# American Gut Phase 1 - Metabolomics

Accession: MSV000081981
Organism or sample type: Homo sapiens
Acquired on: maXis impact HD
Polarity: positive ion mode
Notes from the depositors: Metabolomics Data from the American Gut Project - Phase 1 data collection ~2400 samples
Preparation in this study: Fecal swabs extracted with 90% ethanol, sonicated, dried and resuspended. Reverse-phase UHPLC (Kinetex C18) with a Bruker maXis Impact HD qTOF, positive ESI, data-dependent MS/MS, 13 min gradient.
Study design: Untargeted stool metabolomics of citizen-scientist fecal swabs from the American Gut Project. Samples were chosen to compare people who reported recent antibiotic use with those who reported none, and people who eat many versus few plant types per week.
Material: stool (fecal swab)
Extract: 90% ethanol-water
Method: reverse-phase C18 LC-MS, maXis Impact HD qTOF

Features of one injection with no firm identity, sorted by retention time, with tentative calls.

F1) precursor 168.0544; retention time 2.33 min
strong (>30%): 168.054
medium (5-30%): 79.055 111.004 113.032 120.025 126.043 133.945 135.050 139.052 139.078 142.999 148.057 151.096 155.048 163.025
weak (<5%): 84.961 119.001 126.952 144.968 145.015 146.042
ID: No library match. No formula scored well. Neutral losses: C2H2O to 126.043.

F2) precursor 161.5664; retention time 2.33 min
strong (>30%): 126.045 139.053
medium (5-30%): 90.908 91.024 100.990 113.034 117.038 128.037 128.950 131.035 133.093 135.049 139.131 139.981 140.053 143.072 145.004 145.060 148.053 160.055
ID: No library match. No formula scored well.

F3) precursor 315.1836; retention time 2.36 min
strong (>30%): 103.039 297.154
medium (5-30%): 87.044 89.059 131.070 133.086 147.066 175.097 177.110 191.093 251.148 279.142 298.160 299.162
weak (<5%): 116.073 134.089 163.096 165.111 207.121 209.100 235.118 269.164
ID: Reads as magnesium adduct ion (MgC15H31O3S+). Confidence 0.50.

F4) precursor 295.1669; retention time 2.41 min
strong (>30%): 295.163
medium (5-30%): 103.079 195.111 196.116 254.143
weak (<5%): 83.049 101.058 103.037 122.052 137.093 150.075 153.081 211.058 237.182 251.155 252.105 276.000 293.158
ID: Best ion formula, uncertain: C15H23N2O4+. This scan alone may not settle the call.

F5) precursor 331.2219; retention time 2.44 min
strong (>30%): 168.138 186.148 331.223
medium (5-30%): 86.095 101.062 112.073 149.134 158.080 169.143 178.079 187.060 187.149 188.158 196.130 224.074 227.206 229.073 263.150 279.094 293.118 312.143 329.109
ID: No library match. Tentative formulas, best first: C16H31N2O5+ (score 0.15, explains 42%).

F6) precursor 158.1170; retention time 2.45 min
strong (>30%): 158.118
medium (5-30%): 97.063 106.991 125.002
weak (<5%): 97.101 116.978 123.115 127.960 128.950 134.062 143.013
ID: Best ion formula, uncertain: C8H16NO2+. This scan alone may not settle the call.

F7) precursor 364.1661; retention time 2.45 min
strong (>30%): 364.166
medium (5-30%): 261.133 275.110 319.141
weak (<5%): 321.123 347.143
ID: Best ion formula, uncertain: C21H22N3O3+. This scan alone may not settle the call.

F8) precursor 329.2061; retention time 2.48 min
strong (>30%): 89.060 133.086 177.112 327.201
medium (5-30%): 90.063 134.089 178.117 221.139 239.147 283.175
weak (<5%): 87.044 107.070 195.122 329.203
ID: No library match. No formula scored well. By mass alone: 89.060 C4H9O2+.

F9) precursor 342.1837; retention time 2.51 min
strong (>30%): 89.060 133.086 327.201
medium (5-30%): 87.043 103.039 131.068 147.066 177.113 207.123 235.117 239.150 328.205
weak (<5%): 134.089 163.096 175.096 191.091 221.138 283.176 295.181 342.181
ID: Reads as magnesium adduct ion (MgC18H28N3S+). Confidence 0.64.

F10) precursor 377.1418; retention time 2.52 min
strong (>30%): 377.141 [C14H26NaO10+ (precursor)]
medium (5-30%): 319.136
weak (<5%): 113.064 137.061 146.064 162.025 203.053 [C6H12NaO6+] 207.754 233.133 237.144 261.134 [C12H21O6+] 277.085 296.192 321.121 323.181 324.188 347.172 350.028 362.047 370.954 374.325 375.161
ID: Best ion formula, uncertain: C14H26NaO10+. Confidence 0.58.

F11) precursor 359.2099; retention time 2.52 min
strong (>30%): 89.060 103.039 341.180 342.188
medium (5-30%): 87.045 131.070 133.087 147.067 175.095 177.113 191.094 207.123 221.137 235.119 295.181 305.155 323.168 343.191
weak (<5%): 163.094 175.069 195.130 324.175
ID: Reads as magnesium adduct ion (MgC17H35O4S+). Confidence 0.81.

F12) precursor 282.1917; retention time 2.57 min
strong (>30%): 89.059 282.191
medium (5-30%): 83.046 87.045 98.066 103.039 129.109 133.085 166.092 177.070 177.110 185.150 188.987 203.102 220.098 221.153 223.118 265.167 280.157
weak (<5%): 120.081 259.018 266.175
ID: Composition C12H28NO6+; not identified further. This scan alone may not settle the call.

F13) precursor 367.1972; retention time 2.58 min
strong (>30%): 89.059 [C4H9O2+] 103.038 [C4H7O3+] 133.086
medium (5-30%): 87.043 [C4H7O2+] 88.952 104.040 134.091 134.105 147.063 157.137 161.045 [C6H9O5+] 177.112 [C8H17O4+] 210.062 220.134 221.150 247.145 258.077 272.994 339.199 [C15H31O8+ (loss of CO)] 349.117 365.128 365.224
ID: Best ion formula, uncertain: C16H31O9+. Confidence 0.70.

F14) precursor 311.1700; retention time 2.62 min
strong (>30%): 89.060 [C4H9O2+] 133.084 283.174 [C12H27O7+ (loss of CO)]
medium (5-30%): 84.081 90.058 103.077 117.056 125.093 134.089 143.973 147.103 153.104 177.111 [C8H17O4+] 177.965 205.094 225.135 239.125 239.152 284.175 297.197 309.188 311.171 [C13H27O8+ (precursor)]
ID: Best ion formula, uncertain: C13H27O8+. Confidence 0.60.
Possible structures for C13H26O8 [M+H]+ (probability): 19% O=C(O)CCOCCOCCOCCOCCOCCO | 6% O=COCCOCCOCCOCCOCCOCCO | 75% other

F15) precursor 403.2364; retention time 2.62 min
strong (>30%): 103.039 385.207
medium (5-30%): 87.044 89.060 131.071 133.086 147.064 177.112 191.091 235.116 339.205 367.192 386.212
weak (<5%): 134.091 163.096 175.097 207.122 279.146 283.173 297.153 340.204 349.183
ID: Reads as magnesium adduct ion (MgC14H36N4O6Na+). Confidence 0.73.

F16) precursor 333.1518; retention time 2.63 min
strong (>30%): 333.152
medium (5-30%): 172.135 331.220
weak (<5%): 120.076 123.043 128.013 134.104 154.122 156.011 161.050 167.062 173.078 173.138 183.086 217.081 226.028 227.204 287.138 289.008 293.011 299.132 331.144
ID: Composition C13H26NaO8+; not identified further. Another ion of the same compound would help confirm this.

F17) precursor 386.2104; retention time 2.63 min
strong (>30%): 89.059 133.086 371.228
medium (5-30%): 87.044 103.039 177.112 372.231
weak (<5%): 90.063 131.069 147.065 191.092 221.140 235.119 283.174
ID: Reads as magnesium adduct ion (MgC13H34N2O9+). Confidence 0.74.

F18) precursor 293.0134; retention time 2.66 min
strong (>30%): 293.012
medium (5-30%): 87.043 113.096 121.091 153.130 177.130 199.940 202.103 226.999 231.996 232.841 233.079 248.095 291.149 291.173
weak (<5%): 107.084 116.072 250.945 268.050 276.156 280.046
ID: Composition C9H10N4NaO2S2+; not identified further. Another ion of the same compound would help confirm this.

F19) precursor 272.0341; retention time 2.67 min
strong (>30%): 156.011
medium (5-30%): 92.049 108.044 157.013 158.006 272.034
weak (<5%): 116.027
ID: [M+H]+ of C9H10N4O2S2, probably sulfamethizole, Cc1nnc(NS(=O)(=O)c2ccc(N)cc2)s1. The selected precursor is its M+1 isotope peak. Confidence 0.76.

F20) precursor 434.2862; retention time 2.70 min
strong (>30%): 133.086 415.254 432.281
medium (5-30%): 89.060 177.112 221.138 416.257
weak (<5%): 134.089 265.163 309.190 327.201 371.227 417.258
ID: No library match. No formula scored well. By mass alone: 89.060 C4H9O2+.

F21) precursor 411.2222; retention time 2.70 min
strong (>30%): 89.060 [C4H9O2+] 133.086
medium (5-30%): 103.039 [C4H7O3+] 177.115 221.136 265.157
weak (<5%): 75.111 107.067 131.069 136.076 144.074 147.063 175.104 176.100 211.113 233.072 269.106 281.134 327.206 371.225 373.168 395.157
ID: Best ion formula, uncertain: C18H35O10+. This scan alone may not settle the call. Confidence 0.76.

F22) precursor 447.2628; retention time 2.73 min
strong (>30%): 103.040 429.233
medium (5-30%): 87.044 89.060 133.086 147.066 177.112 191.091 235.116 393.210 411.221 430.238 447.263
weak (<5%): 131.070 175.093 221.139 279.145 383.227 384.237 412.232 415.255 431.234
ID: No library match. No formula scored well. By mass alone: 103.040 C4H7O3+, 89.060 C4H9O2+, 87.044 C4H7O2+.
